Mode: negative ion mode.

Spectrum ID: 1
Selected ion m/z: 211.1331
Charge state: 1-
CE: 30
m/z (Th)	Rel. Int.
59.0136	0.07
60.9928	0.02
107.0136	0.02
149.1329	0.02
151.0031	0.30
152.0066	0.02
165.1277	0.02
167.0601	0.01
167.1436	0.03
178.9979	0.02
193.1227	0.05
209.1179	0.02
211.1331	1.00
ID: Ion formula C12H19O3-; adduct and structure open. Possibly formed in the source. Elutes at 3.7 min.

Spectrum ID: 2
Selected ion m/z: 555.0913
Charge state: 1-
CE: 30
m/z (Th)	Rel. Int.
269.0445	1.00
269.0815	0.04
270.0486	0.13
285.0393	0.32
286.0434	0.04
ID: Best ion formula, uncertain: C30H19O11-. Elutes at 3.7 min.
Assigned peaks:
- 269.0445 C15H9O5-
- 285.0393 C15H9O6-

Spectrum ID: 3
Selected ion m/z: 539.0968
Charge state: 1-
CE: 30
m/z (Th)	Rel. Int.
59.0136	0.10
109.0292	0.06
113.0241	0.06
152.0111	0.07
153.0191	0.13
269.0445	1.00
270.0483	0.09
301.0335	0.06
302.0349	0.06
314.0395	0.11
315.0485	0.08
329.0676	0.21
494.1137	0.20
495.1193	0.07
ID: Best ion formula, uncertain: C30H19O10-. Elutes at 3.7 min.
Assigned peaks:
- 59.0136 C2H3O2-
- 109.0292 C6H5O2-
- 113.0241 C5H5O3-
- 153.0191 C7H5O4-
- 269.0445 C15H9O5-
- 301.0335 C15H9O7-

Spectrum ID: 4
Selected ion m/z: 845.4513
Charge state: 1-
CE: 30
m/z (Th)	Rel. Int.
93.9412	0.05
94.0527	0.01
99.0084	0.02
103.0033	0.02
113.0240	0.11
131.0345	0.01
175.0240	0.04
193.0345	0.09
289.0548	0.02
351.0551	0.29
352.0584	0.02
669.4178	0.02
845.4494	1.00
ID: C42H69O17-; most likely C42H70O17 as [M-H]-. No structure assigned. Elutes at 3.7 min.
Assigned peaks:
- 99.0084 C4H3O3-
- 103.0033 C3H3O4-
- 113.0240 C5H5O3-
- 131.0345 C5H7O4-
- 175.0240 C6H7O6-
- 193.0345 C6H9O7-
- 289.0548 C11H13O9-
- 351.0551 C12H15O12-
- 669.4178 C36H61O11- loss of C6H8O6
- 845.4494 C42H69O17- (precursor)

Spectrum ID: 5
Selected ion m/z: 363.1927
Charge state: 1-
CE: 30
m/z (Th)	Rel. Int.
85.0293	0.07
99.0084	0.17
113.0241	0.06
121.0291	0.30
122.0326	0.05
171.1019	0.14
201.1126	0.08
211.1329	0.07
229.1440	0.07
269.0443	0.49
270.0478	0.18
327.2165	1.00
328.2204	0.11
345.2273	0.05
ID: A weak lead: FA 18:2;O3, C18H32O5, [M+Cl]-. Another ion of the same compound would help confirm this. Elutes at 3.7 min.
Assigned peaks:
- 85.0293 C4H5O2-
- 99.0084 C4H3O3-
- 113.0241 C5H5O3-
- 121.0291 C7H5O2-
- 171.1019 C9H15O3- loss of C9H17ClO2
- 201.1126 C10H17O4- loss of C8H15ClO
- 211.1329 C12H19O3- loss of C6H13ClO2
- 229.1440 C12H21O4- loss of C6H11ClO
- 327.2165 C18H31O5- loss of HCl

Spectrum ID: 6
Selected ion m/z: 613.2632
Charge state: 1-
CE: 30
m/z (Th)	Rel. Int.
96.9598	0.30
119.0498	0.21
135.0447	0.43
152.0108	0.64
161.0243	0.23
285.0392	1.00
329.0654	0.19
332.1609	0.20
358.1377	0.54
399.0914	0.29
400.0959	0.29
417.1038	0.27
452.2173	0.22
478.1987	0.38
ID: No formula scored well. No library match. Elutes at 3.7 min.

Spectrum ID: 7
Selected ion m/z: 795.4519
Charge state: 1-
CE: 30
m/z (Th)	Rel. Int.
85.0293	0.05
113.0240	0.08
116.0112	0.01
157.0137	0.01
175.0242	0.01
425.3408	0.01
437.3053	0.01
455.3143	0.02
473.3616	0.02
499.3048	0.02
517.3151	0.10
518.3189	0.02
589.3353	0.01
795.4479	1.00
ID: Best ion formula, uncertain: C42H67O14-. Elutes at 3.7 min.
Assigned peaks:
- 85.0293 C4H5O2-
- 113.0240 C5H5O3-
- 157.0137 C6H5O5-
- 175.0242 C6H7O6-
- 425.3408 C29H45O2-
- 437.3053 C29H41O3-
- 455.3143 C29H43O4-
- 473.3616 C30H49O4-
- 499.3048 C30H43O6-
- 517.3151 C30H45O7-
- 589.3353 C33H49O9-
- 795.4479 C42H67O14- (precursor)

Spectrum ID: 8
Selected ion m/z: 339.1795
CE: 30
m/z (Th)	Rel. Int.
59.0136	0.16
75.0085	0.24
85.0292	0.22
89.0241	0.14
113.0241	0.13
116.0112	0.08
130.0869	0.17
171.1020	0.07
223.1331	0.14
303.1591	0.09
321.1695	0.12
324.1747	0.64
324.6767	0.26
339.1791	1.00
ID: Best ion formula, uncertain: C18H27O6-. Another ion of the same compound would help confirm this. Elutes at 3.7 min.
Assigned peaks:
- 59.0136 C2H3O2-
- 75.0085 C2H3O3-
- 85.0292 C4H5O2-
- 89.0241 C3H5O3-
- 113.0241 C5H5O3-
- 171.1020 C9H15O3- loss of C9H12O3
- 223.1331 C13H19O3- loss of C5H8O3
- 303.1591 C18H23O4- loss of 2 H2O
- 321.1695 C18H25O5- loss of H2O
- 339.1791 C18H27O6- (precursor)

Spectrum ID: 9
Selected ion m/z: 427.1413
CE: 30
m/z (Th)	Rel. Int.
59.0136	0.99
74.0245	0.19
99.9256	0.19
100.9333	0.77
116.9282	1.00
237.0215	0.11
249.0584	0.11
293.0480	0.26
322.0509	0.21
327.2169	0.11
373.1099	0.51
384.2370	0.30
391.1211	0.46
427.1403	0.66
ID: Neutral losses: 2 H2O to 391.1211, 3 H2O to 373.1099. By mass alone: 74.0245 C2H4NO2-, 59.0136 C2H3O2-. No formula scored well. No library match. The spectrum may be mixed. Elutes at 3.7 min.

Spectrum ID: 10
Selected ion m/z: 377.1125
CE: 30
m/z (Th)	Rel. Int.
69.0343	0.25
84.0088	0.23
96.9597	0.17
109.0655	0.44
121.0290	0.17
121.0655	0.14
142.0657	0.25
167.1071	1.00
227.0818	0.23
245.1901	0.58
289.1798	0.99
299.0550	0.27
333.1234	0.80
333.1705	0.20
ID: Neutral losses: CO2 to 333.1234. By mass alone: 167.1071 C10H15O2-, 142.0657 C10H8N-, 121.0655 C8H9O-, 109.0655 C7H9O-, 84.0088 C3H2NO2-, 69.0343 C4H5O-. No formula scored well. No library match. The spectrum may be mixed. Elutes at 3.7 min.

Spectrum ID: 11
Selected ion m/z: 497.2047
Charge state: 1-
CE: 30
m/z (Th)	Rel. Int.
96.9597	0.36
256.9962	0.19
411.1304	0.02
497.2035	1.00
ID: Tentative formulas, best first: C21H37O11S-, score 0.52. If C21H37O11S-: peaks explained: 411.1304 C16H27O10S-, 256.9962 C6H9O9S-, 96.9597 HO4S-. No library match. Elutes at 3.7 min.

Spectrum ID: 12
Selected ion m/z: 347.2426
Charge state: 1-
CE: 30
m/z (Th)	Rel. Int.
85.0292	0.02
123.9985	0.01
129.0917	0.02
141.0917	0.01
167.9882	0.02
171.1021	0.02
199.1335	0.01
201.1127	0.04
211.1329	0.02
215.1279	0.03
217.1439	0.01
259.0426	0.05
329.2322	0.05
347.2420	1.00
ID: Ion formula C18H35O6-; adduct and structure open. Likely class: Fatty Acyls. Elutes at 3.7 min.
Assigned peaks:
- 85.0292 C4H5O2-
- 129.0917 C7H13O2-
- 141.0917 C8H13O2-
- 171.1021 C9H15O3- loss of C9H20O3
- 199.1335 C11H19O3- loss of C7H16O3
- 201.1127 C10H17O4- loss of C8H18O2
- 215.1279 C11H19O4- loss of C7H16O2
- 217.1439 C11H21O4- loss of C7H14O2
- 329.2322 C18H33O5- loss of H2O
- 347.2420 C18H35O6- (precursor)

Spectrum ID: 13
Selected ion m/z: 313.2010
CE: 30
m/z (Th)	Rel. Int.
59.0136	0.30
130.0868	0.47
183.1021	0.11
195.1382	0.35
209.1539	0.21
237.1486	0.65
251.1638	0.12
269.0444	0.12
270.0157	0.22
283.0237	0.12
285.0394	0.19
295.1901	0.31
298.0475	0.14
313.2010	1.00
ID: C17H29O5-; most likely C17H30O5 as [M-H]-. No structure assigned. Elutes at 3.7 min.
Assigned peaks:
- 59.0136 C2H3O2-
- 183.1021 C10H15O3- loss of C7H14O2
- 195.1382 C12H19O2- loss of C5H10O3
- 209.1539 C13H21O2- loss of C4H8O3
- 237.1486 C14H21O3- loss of C3H8O2
- 251.1638 C15H23O3- loss of C2H6O2
- 295.1901 C17H27O4- loss of H2O
- 313.2010 C17H29O5- (precursor)

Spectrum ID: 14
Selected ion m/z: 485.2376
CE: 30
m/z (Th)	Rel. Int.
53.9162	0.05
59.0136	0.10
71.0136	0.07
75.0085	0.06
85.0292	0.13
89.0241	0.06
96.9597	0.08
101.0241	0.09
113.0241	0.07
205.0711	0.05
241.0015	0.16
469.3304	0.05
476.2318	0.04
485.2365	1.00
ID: Reads as multiply charged ion. Another ion of the same compound would help confirm this. Elutes at 3.8 min.

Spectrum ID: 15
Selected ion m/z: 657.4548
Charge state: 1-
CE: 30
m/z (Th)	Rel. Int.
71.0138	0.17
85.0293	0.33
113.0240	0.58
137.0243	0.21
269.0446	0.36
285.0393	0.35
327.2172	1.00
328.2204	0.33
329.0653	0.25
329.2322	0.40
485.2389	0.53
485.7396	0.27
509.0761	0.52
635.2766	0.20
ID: By mass alone: 113.0240 C5H5O3-, 85.0293 C4H5O2-, 71.0138 C3H3O2-. No formula scored well. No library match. Elutes at 3.8 min.

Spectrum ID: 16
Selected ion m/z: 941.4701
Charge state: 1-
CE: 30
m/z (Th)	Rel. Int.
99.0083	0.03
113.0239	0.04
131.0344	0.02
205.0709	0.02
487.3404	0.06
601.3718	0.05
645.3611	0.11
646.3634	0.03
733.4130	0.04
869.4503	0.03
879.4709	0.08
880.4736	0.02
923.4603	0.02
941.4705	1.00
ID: Tentatively CC1OC(OC2C(OC3C(OC4CCC5(C)C(CCC6(C)C5CC=C5C7CC(C)(C(=O)O)CC(O)C7(C)CCC56C)C4(C)CO)OC(C(=O)O)C(O)C3O)OCC(O)C2O)C(O)C(O)C1O or a related isomer (C47H74O19, [M-H]-). Elutes at 3.8 min.
Assigned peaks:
- 99.0083 C4H3O3-
- 113.0239 C5H5O3-
- 131.0344 C5H7O4-
- 205.0709 C8H13O6-
- 487.3404 C30H47O5-
- 601.3718 C35H53O8-
- 645.3611 C36H53O10-
- 733.4130 C40H61O12-
- 869.4503 C44H69O17- loss of C3H4O2
- 879.4709 C46H71O16- loss of CH2O3
- 923.4603 C47H71O18- loss of H2O
- 941.4705 C47H73O19- (precursor)
Ranked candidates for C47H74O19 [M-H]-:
- 13% CC1OC(OC2C(OC3C(OC4CCC5(C)C(CCC6(C)C5CC=C5C7CC(C)(C(=O)O)CC(O)C7(C)CCC56C)C4(C)CO)OC(C(=O)O)C(O)C3O)OCC(O)C2O)C(O)C(O)C1O
- 87% other

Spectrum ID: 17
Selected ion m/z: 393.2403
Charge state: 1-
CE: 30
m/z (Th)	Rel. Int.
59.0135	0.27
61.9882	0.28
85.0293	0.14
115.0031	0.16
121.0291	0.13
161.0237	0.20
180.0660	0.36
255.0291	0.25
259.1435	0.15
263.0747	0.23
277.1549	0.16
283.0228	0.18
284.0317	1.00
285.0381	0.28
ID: By mass alone: 115.0031 C4H3O4-, 85.0293 C4H5O2-, 59.0135 C2H3O2-. No formula scored well. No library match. Elutes at 3.8 min.

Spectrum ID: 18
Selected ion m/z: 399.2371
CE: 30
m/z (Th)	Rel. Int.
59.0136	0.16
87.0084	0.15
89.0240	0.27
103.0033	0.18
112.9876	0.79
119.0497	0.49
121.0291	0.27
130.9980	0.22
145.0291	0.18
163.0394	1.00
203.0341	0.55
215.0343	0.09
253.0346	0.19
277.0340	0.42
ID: Best ion formula, uncertain: C21H35O7-. The spectrum may be mixed. Elutes at 3.8 min.
Assigned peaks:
- 59.0136 C2H3O2-
- 87.0084 C3H3O3-
- 89.0240 C3H5O3-
- 103.0033 C3H3O4-
- 112.9876 C4HO4-
- 119.0497 C8H7O-
- 121.0291 C7H5O2-
- 130.9980 C4H3O5-
- 145.0291 C9H5O2-
- 163.0394 C9H7O3-
- 203.0341 C11H7O4- loss of C10H28O3

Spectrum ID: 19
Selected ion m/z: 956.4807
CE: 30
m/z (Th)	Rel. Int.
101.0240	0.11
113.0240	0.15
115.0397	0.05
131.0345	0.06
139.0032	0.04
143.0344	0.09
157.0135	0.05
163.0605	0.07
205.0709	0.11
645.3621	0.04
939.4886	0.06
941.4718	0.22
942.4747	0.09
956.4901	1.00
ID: By mass alone: 163.0605 C6H11O5-, 157.0135 C6H5O5-, 143.0344 C6H7O4-, 131.0345 C5H7O4-, 115.0397 C5H7O3-, 113.0240 C5H5O3-, 101.0240 C4H5O3-. No formula scored well. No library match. Elutes at 3.8 min.

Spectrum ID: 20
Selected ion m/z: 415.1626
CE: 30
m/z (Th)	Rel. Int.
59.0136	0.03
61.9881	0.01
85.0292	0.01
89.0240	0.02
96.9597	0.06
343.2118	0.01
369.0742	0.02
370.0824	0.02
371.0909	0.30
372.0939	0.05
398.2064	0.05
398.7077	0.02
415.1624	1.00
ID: By mass alone: 89.0240 C3H5O3-, 59.0136 C2H3O2-. No formula scored well. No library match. Elutes at 3.8 min.

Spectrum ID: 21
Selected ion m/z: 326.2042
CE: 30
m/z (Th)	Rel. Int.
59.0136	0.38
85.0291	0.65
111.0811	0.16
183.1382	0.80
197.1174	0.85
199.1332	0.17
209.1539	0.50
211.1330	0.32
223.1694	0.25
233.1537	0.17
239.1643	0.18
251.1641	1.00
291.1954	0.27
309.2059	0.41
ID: C18H29O5-; most likely C18H30O5 as [M-H]-. No structure assigned. What was isolated is the M+1 isotope of that ion. Elutes at 3.8 min.

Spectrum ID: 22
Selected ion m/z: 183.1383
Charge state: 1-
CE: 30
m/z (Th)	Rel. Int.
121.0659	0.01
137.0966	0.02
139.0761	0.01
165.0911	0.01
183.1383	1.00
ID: C11H19O2-; most likely C11H20O2 as [M-H]-. No structure assigned. Elutes at 3.8 min.
Assigned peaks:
- 121.0659 C8H9O- loss of C3H10O
- 137.0966 C9H13O- loss of C2H6O
- 139.0761 C8H11O2- loss of C3H8
- 183.1383 C11H19O2- (precursor)

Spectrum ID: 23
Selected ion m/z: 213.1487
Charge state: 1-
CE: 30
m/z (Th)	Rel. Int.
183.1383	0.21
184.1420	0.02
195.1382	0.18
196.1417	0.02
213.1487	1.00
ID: C12H21O3-; most likely C12H22O3 as [M-H]-. No structure assigned. Elutes at 3.8 min.
Assigned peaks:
- 183.1383 C11H19O2- loss of CH2O
- 195.1382 C12H19O2- loss of H2O
- 213.1487 C12H21O3- (precursor)

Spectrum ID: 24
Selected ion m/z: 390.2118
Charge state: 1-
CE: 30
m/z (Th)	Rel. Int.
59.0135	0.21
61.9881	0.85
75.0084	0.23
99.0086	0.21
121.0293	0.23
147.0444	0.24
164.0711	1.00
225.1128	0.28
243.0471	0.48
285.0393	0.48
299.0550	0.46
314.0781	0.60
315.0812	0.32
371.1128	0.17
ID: By mass alone: 99.0086 C4H3O3-, 75.0084 C2H3O3-, 59.0135 C2H3O2-. No formula scored well. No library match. Elutes at 3.8 min.

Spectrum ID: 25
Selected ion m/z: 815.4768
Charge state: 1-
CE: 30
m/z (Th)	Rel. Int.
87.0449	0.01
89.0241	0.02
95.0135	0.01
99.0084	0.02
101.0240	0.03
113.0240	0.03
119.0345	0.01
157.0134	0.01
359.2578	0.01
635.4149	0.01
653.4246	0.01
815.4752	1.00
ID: Best ion formula, uncertain: C42H71O15-. Elutes at 3.8 min.
Assigned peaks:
- 87.0449 C4H7O2-
- 89.0241 C3H5O3-
- 95.0135 C5H3O2-
- 99.0084 C4H3O3-
- 101.0240 C4H5O3-
- 113.0240 C5H5O3-
- 119.0345 C4H7O4-
- 157.0134 C6H5O5-
- 359.2578 C23H35O3-
- 635.4149 C36H59O9- loss of C6H12O6
- 653.4246 C36H61O10- loss of C6H10O5
- 815.4752 C42H71O15- (precursor)

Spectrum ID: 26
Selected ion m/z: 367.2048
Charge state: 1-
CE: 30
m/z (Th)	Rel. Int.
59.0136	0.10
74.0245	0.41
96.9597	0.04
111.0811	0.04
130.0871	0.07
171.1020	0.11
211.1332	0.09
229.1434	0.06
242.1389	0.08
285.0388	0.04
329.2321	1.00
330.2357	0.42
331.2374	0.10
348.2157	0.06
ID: By mass alone: 171.1020 C9H15O3-, 130.0871 C6H12NO2-, 74.0245 C2H4NO2-, 59.0136 C2H3O2-. No formula scored well. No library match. Elutes at 3.8 min.

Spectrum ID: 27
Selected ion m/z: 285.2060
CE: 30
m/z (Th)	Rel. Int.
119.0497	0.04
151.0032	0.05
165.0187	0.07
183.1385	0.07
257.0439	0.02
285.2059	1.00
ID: Ion formula C16H29O4-; adduct and structure open. The spectrum may be mixed. Elutes at 3.9 min.

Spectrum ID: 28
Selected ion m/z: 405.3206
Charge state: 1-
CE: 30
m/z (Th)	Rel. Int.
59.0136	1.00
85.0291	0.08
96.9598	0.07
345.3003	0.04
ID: Best ion formula, uncertain: C22H45O6-. Elutes at 3.9 min.
Assigned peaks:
- 59.0136 C2H3O2-
- 85.0291 C4H5O2-
- 345.3003 C20H41O4- loss of C2H4O2

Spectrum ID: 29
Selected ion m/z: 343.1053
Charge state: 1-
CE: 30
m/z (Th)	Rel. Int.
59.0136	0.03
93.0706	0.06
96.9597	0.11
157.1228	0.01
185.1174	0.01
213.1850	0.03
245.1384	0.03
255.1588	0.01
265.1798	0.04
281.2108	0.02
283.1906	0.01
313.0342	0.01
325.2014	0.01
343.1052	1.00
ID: By mass alone: 157.1228 C9H17O2-, 93.0706 C7H9-, 59.0136 C2H3O2-. No formula scored well. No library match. The spectrum may be mixed. Elutes at 3.9 min.

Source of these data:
Source: Medicago sativa (alfalfa silage)
Instrument: Thermo Orbitrap Exploris 120
Method: negative mode
Material: alfalfa silage
Treatment: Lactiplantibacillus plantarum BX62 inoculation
Run details: factor: BX62 inoculation; sample source: BX62 Silage; chromatography: Reversed phase; Phenomenex Kinetex HILIC (50 x 2.1 mm, 2.6 μm)
Project: Silage-derived flavonoids reprogram rumen microbiota to improve milk fat synthesis via rumen-mammary gland axis
Accession: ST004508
